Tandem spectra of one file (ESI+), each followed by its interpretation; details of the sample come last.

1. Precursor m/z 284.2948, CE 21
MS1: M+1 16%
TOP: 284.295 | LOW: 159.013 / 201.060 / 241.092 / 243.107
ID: Composition C18H38NO+; not identified further. May be an in-source fragment. RT = 21.2 min

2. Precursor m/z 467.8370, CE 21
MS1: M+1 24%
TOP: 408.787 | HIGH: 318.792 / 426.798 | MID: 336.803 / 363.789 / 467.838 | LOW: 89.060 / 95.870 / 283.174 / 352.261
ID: Reads as inorganic or metal-containing ion. Estimated probability 0.80. RT = 21.2 min

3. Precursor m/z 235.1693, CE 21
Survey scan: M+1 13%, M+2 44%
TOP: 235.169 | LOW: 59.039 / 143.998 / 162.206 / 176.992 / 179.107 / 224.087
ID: C15H23O2+; most likely C15H22O2 as [M+H]+. No structure assigned. RT = 21.2 min

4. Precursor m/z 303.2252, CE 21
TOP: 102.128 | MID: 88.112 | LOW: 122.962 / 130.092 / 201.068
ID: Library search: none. No formula scored well. RT = 21.2 min

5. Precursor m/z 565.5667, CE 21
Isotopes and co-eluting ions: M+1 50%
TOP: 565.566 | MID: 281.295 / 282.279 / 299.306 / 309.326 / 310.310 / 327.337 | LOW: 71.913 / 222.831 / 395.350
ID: Likely N-[2-(hexadecanoylamino)ethyl]octadecanamide, CCCCCCCCCCCCCCCCCC(=O)NCCNC(=O)CCCCCCCCCCCCCCC or a close isomer (C36H72N2O2, [M+H]+). Estimated probability 0.72. RT = 21.2 min.
Fragment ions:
281.295 C18H37N2+
282.279 C18H36NO+
299.306 C18H39N2O+
309.326 C20H41N2+
310.310 C20H40NO+
327.337 C20H43N2O+
565.566 C36H73N2O2+ (precursor)
Structure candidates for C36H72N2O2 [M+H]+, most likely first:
N-[2-(hexadecanoylamino)ethyl]octadecanamide, CCCCCCCCCCCCCCCCCC(=O)NCCNC(=O)CCCCCCCCCCCCCCC (0.72)
something else (0.28)

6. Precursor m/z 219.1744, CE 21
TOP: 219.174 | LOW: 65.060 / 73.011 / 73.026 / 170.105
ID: Tentative composition C15H23O+. RT = 21.2 min

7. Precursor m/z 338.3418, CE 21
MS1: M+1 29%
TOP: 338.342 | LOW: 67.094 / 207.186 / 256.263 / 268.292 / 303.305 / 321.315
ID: C22H44NO+; most likely C22H43NO as [M+H]+. No structure assigned. Estimated probability 0.86. RT = 21.2 min.
Fragment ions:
256.263 C16H34NO+ (C6H10 lost)
303.305 C22H39+ (H2O + NH3 lost)
321.315 C22H41O+ (NH3 lost)
338.342 C22H44NO+ (precursor)

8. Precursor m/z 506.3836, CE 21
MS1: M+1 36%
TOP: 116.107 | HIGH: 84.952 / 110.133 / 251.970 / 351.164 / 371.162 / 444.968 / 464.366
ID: Tentative composition C30H52NO5+. Some main peaks are unassigned, so the spectrum may be mixed. RT = 21.2 min

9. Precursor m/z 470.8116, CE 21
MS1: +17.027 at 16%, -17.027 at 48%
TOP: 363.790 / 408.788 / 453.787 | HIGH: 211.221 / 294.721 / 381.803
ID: Reads as inorganic or metal-containing ion. Estimated probability 0.80. RT = 21.2 min

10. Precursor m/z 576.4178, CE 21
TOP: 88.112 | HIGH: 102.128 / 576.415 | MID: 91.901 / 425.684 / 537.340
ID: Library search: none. No formula scored well. RT = 21.2 min

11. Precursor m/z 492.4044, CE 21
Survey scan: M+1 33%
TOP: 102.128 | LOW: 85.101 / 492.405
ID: Tentative composition C30H54NO4+. Estimated probability 0.55. RT = 21.2 min.
Fragment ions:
85.101 C6H13+
102.128 C6H16N+
492.405 C30H54NO4+ (precursor)

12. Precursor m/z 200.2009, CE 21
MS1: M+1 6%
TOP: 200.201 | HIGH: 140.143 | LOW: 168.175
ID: C12H26NO+; most likely C12H25NO as [M+H]+. No structure assigned. Estimated probability 0.76. RT = 21.2 min.
Fragment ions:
140.143 C9H18N+ (C3H8O lost)
200.201 C12H26NO+ (precursor)

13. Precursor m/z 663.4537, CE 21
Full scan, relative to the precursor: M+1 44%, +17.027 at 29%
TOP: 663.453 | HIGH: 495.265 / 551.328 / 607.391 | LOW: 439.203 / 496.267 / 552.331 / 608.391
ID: [M+H]+ of C42H63O4P, probably Tris(2,4-di-tert-butylphenyl)phosphate, CC(C)(C)c1ccc(OP(=O)(Oc2ccc(C(C)(C)C)cc2C(C)(C)C)Oc2ccc(C(C)(C)C)cc2C(C)(C)C)c(C(C)(C)C)c1. Class: Organic phosphoric acids and derivatives. Estimated probability 0.81. RT = 21.3 min.
Fragment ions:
439.203 C26H32O4P+
495.265 C30H40O4P+ (C12H24 lost)
551.328 C34H48O4P+ (C8H16 lost)
607.391 C38H56O4P+ (C4H8 lost)
663.453 C42H64O4P+ (precursor)
Structure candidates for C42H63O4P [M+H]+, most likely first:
Tris(2,4-di-tert-butylphenyl)phosphate, CC(C)(C)c1ccc(OP(=O)(Oc2ccc(C(C)(C)C)cc2C(C)(C)C)Oc2ccc(C(C)(C)C)cc2C(C)(C)C)c(C(C)(C)C)c1 (0.81)
something else (0.19)

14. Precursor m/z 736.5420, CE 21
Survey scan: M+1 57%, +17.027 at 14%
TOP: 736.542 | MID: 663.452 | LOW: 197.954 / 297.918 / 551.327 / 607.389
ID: Tentative composition C51H71NNaO+. This scan alone may not settle the call. Estimated probability 0.87. RT = 21.3 min.
Fragment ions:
551.327 C39H44NaO+ (C12H27N lost)
663.452 C47H60NaO+ (C4H11N lost)
736.542 C51H71NNaO+ (precursor)

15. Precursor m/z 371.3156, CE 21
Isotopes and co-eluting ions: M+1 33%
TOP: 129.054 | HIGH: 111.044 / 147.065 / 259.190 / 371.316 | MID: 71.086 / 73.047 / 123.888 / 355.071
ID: [M+H]+ of C22H42O4, probably Di(2-ethylhexyl) adipate, CCCCC(CC)COC(=O)CCCCC(=O)OCC(CC)CCCC. Class: Fatty Acyls. Estimated probability 0.90. RT = 21.3 min.
Fragment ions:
71.086 C5H11+
111.044 C6H7O2+
129.054 C6H9O3+
147.065 C6H11O4+
259.190 C14H27O4+ (piece *OC(=O)CCCCC(=O)OCC(CC)CCCC)
371.316 C22H43O4+ (precursor)
Structure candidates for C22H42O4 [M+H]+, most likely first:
Di(2-ethylhexyl) adipate, CCCCC(CC)COC(=O)CCCCC(=O)OCC(CC)CCCC (0.90)
Dioctyl adipate, CCCCCCCCOC(=O)CCCCC(=O)OCCCCCCCC (0.03)
something else (0.07)

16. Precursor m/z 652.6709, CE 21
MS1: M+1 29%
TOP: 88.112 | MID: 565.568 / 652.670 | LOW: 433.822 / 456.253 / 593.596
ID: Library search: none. Formula candidates: C41H86N3O2+ 0.27. RT = 21.3 min

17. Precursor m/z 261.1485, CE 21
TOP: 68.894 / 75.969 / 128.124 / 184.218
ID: Tentative composition C16H21O3+. This scan alone may not settle the call. RT = 21.3 min

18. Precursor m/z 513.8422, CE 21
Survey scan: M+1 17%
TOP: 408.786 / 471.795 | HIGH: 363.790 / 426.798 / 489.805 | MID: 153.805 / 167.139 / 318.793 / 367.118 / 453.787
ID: Reads as inorganic or metal-containing ion. Estimated probability 0.80. RT = 21.3 min

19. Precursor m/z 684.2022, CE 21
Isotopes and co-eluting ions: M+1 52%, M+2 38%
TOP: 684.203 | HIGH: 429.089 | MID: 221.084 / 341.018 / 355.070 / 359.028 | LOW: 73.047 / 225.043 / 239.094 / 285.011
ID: Reads as siloxane background ion. Estimated probability 0.95. RT = 21.3 min

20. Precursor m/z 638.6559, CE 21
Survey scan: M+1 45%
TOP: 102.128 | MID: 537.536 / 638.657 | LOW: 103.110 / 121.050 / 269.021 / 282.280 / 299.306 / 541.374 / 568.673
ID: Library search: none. Formula candidates: C40H84N3O2+ 0.45. RT = 21.3 min

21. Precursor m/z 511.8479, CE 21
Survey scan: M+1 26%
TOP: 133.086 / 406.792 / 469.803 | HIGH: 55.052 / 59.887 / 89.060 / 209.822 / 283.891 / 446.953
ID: Reads as inorganic or metal-containing ion. Estimated probability 0.65. RT = 21.3 min

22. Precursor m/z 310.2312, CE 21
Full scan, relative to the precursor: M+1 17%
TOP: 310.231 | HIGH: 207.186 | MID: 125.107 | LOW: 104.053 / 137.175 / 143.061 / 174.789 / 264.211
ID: [M+H]+ of C17H31N3S; best candidate, uncertain: N,N'-dicyclohexylthiomorpholine-4-carboximidamide, C1CCC(N=C(NC2CCCCC2)N2CCSCC2)CC1. Estimated probability 0.57. RT = 21.3 min.
Fragment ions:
104.053 C4H10NS+
125.107 C7H13N2+ (C10H19NS lost)
207.186 C13H23N2+ (C4H9NS lost)
310.231 C17H32N3S+ (precursor)
Structure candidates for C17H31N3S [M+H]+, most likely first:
N,N'-dicyclohexylthiomorpholine-4-carboximidamide, C1CCC(N=C(NC2CCCCC2)N2CCSCC2)CC1 (0.57)
something else (0.43)

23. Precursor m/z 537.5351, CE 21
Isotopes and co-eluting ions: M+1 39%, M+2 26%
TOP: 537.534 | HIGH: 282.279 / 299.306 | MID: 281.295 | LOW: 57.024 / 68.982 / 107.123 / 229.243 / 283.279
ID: [M+H]+ of C34H68N2O2; a weak lead is N-[2-(hexadecanoylamino)ethyl]hexadecanamide, CCCCCCCCCCCCCCCC(=O)NCCNC(=O)CCCCCCCCCCCCCCC or something close to it. Class: Fatty Acyls. Estimated probability 0.50. RT = 21.3 min.
Fragment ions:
281.295 C18H37N2+
282.279 C18H36NO+
299.306 C18H39N2O+
537.534 C34H69N2O2+ (precursor)
Structure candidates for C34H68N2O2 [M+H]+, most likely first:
N-[2-(hexadecanoylamino)ethyl]hexadecanamide, CCCCCCCCCCCCCCCC(=O)NCCNC(=O)CCCCCCCCCCCCCCC (0.39)
something else (0.61)

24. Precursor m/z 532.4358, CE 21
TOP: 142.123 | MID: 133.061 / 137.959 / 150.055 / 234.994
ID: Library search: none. Formula candidates: C33H58NO4+ 0.73. If C33H58NO4+: main product ions: 150.055 C8H8NO2+, 142.123 C8H16NO+. The spectrum may be mixed. RT = 21.3 min

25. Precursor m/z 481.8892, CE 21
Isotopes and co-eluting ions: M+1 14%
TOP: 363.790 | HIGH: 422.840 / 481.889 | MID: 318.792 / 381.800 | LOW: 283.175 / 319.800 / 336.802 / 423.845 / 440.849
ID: Reads as inorganic or metal-containing ion. Estimated probability 0.80. RT = 21.3 min

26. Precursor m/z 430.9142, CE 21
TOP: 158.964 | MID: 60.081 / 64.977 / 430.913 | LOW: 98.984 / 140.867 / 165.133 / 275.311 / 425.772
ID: Reads as inorganic or metal-containing ion. Estimated probability 0.80. The spectrum may be mixed. RT = 21.3 min

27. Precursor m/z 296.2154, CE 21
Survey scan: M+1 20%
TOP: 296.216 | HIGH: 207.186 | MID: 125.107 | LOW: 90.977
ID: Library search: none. Formula candidates: C16H30N3S+ 0.82. The first would be C16H29N3S as [M+H]+. If C16H30N3S+: peaks explained: 207.186 C13H23N2+, 125.107 C7H13N2+. RT = 21.3 min

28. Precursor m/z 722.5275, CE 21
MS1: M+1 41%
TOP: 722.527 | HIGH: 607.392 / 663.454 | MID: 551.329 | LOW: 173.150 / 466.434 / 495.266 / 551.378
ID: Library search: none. No formula scored well. Precursor loses C3H9N to 663.454. RT = 21.3 min

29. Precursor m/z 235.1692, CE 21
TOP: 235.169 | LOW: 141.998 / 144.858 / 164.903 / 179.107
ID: Tentative composition C15H23O2+. RT = 21.4 min

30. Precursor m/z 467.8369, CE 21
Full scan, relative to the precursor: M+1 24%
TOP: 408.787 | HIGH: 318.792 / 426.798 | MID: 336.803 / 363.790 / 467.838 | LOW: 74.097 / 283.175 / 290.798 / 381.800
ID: Reads as inorganic or metal-containing ion. Estimated probability 0.80. RT = 21.4 min

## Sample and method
Organism or sample type: Homo sapiens; human cytomegalovirus
Acquired on: Thermo Orbitrap Exploris 240
Study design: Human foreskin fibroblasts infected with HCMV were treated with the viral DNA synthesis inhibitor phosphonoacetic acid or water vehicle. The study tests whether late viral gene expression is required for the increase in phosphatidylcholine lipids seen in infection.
Run details: strain: primary human foreskin fibroblasts (HFF); material: cultured primary fibroblast cells; method: positive mode, reversed phase C18; treatment: HCMV infection with phosphonoacetic acid; time: 72 hours post infection; dose: 100 ug/mL
Project: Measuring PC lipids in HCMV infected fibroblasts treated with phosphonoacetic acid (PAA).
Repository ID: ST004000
